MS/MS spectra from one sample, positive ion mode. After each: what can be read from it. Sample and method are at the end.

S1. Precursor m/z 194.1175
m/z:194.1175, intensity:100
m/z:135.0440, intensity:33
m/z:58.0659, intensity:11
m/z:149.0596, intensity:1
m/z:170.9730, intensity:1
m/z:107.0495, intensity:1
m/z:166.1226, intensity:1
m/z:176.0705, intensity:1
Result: Likely formula C11H16NO2 ([M]+, ion C11H16NO2+). Retention time: 495 s.
Structure candidates for C11H16NO2 [M]+, most likely first: (4-carboxyphenyl)methyl-trimethylazanium, C[N+](C)(C)Cc1ccc(C(=O)O)cc1, p=53%; (3-carboxyphenyl)methyl-trimethylazanium, C[N+](C)(C)Cc1cccc(C(=O)O)c1, p=6%; not listed, p=41%
Peaks: 58.0659 = C3H8N+; 135.0440 = C8H7O2+ (C3H9N lost); 194.1175 = C11H16NO2+ (precursor)

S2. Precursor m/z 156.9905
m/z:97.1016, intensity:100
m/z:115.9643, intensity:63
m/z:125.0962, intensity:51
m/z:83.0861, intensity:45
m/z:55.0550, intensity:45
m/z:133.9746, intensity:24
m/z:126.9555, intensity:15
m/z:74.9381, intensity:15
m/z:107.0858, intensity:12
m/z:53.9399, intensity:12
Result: Reads as inorganic or metal-containing ion. A better scan would help confirm this. Retention time: 496 s.

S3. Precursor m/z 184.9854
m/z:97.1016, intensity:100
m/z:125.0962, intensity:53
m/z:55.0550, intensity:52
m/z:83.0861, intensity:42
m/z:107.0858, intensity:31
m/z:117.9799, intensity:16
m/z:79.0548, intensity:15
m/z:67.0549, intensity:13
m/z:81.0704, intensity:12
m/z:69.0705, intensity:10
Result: Reads as inorganic or metal-containing ion. A better scan would help confirm this. Retention time: 498 s.

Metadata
Source given for the study: environmental samples
Method: laboratory 9
Material: algae extract
Extract: PPL solid-phase extraction
Study: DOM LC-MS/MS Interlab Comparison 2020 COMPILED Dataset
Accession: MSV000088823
